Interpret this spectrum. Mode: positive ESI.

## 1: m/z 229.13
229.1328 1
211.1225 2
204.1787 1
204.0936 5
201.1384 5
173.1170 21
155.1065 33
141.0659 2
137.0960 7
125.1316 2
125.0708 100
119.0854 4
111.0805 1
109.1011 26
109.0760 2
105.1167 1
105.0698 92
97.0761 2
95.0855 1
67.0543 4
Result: Small ions: 173.1170 C9H17O3+, 155.1065 C9H15O2+, 137.0960 C9H13O+, 125.0708 C6H9N2O+, 109.1011 C8H13+, 105.0698 C8H9+. tR 8.1 min.

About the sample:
Source given for the study: Bacteria
Mass spectrometer: LTQ Orbitrap
Study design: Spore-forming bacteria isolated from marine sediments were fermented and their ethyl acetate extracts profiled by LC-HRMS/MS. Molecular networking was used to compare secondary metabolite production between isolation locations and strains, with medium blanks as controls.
Sample: strain: isolate KP121; method: LTQ Orbitrap positive mode; material: fermentation extract (cells and resin, ethyl acetate); medium: ISP-2 broth with sea salt
Study: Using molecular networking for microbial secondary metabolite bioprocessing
